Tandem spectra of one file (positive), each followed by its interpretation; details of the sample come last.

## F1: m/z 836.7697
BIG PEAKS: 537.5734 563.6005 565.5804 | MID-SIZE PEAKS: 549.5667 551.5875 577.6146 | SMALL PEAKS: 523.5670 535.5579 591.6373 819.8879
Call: Best ion formula, uncertain: C52H102NO6+. A better scan would help confirm this. Eluted at 1693 s.

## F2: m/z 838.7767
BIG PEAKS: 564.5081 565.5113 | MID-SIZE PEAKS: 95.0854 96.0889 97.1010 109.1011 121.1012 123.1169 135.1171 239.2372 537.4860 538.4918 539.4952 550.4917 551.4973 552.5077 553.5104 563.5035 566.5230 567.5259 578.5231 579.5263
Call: Best ion formula, uncertain: C52H102NO6+. What was isolated is the M+2 isotope of that ion. Eluted at 1693 s.

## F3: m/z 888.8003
BIG PEAKS: 589.6152 603.6201 | MID-SIZE PEAKS: 563.5767 [C38H75O2+] 575.6013 577.6387 591.6271 601.6387 615.6102 [C42H79O2+] 617.6484 871.8860 | SMALL PEAKS: 587.6635 629.6035 853.8560
Call: Best ion formula, uncertain: C56H106NO6+. Eluted at 1695 s.

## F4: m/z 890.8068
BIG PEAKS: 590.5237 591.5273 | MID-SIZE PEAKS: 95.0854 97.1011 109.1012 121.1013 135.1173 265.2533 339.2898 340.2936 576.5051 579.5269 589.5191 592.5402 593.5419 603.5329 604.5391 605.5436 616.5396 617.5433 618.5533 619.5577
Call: The ion is C56H106NO6+. What was isolated is the M+2 isotope of that ion. Eluted at 1695 s.

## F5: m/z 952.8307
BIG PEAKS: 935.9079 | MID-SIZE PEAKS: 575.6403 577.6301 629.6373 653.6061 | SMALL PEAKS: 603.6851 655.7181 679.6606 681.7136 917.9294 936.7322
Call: Best ion formula, uncertain: C61H110NO6+. Some main peaks are unassigned, so the spectrum may be mixed. Eluted at 1699 s.

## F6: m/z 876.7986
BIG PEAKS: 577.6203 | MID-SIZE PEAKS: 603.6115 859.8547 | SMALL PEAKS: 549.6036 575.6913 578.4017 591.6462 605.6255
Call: Best ion formula, uncertain: C55H106NO6+. A better scan would help confirm this. Eluted at 1699 s.

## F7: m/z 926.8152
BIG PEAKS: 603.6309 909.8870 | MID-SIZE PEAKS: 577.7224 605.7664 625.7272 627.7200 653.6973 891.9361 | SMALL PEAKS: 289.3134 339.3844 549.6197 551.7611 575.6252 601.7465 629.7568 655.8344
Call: Best ion formula, uncertain: C59H108NO6+. Eluted at 1700 s.

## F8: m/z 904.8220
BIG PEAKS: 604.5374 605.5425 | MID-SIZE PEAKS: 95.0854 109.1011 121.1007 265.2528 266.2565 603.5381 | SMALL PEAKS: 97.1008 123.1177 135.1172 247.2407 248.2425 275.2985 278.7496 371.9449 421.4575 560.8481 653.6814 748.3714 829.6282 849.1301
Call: Best ion formula, uncertain: C57H108NO6+. What was isolated is the M+2 isotope of that ion. Eluted at 1701 s.

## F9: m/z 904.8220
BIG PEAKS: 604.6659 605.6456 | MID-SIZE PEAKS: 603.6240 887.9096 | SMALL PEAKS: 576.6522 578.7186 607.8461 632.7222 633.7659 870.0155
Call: Best ion formula, uncertain: C57H108NO6+. What was isolated is the M+2 isotope of that ion. Eluted at 1701 s.

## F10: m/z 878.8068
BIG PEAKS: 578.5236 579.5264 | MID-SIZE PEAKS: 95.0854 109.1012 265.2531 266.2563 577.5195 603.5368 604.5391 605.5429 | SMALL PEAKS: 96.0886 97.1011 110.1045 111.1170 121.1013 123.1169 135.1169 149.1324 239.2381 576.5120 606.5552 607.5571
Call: The ion is C55H106NO6+. What was isolated is the M+2 isotope of that ion. Eluted at 1701 s.

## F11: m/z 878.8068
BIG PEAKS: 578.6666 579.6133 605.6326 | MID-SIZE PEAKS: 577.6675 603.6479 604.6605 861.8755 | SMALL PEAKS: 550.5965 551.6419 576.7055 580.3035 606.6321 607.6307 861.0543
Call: The ion is C55H106NO6+. What was isolated is the M+2 isotope of that ion. Eluted at 1701 s.

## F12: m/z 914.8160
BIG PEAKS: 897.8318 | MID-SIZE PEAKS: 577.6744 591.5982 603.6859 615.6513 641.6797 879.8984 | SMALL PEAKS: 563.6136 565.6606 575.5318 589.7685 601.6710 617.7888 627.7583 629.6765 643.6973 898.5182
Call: Best ion formula, uncertain: C58H108NO6+. Eluted at 1702 s.

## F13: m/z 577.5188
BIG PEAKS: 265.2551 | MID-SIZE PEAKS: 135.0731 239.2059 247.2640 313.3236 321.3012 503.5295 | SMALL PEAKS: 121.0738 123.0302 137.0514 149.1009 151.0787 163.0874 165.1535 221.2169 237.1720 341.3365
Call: Best ion formula, uncertain: C37H69O4+. A better scan would help confirm this. Eluted at 1703 s.

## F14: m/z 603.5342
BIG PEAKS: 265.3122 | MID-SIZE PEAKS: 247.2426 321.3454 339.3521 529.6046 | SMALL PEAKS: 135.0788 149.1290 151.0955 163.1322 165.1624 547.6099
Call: The ion is C39H71O4+. A better scan would help confirm this. Some main peaks are unassigned, so the spectrum may be mixed. Eluted at 1703 s.

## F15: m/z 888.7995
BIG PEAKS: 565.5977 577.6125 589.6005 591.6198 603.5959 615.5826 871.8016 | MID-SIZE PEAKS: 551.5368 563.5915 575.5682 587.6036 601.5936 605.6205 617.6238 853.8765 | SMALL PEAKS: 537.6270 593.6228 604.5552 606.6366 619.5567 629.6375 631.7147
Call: Best ion formula, uncertain: C56H106NO6+. Eluted at 1705 s.

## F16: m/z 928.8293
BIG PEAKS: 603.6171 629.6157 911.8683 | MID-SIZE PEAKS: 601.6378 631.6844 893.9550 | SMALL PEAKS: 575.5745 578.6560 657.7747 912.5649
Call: The ion is C59H110NO6+. A better scan would help confirm this. Eluted at 1707 s.

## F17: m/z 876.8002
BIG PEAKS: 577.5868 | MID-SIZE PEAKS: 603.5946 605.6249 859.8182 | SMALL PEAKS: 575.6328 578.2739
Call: Best ion formula, uncertain: C55H106NO6+. A better scan would help confirm this. Eluted at 1708 s.

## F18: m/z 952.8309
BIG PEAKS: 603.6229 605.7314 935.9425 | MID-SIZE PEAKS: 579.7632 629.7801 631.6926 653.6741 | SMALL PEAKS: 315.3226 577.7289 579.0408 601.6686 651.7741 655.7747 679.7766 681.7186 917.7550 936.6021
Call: Best ion formula, uncertain: C61H110NO6+. Eluted at 1709 s.

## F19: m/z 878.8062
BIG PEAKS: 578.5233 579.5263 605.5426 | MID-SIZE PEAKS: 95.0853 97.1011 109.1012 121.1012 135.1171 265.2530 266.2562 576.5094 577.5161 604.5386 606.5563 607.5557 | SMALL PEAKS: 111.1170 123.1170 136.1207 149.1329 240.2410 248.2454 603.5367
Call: Best ion formula, uncertain: C55H106NO6+. What was isolated is the M+2 isotope of that ion. Eluted at 1710 s.

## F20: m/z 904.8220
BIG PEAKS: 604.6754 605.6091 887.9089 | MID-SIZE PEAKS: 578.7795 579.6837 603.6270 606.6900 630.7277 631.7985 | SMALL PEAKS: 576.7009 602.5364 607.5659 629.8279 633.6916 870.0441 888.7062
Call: Best ion formula, uncertain: C57H108NO6+. What was isolated is the M+2 isotope of that ion. Eluted at 1711 s.

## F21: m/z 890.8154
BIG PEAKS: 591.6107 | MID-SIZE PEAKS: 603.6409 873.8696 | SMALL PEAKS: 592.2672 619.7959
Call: Best ion formula, uncertain: C56H108NO6+. Eluted at 1711 s.

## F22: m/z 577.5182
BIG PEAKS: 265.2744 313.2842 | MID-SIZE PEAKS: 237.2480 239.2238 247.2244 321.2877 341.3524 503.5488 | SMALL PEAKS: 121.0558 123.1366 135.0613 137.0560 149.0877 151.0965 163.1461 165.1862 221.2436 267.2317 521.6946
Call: The ion is C37H69O4+. A better scan would help confirm this. Some main peaks are unassigned, so the spectrum may be mixed. Eluted at 1712 s.

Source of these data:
Organism: Homo sapiens
Mass spectrometer: LTQ Orbitrap Velos
Time: 72 h
Dose: 30 uM
Strain: Huh7 cell line
Method: positive ion mode lipidomics, LC-MS/MS
Material: cultured cells (lipid extract)
Study: A global lipid map defines a network essential for Zika virus replication
Repository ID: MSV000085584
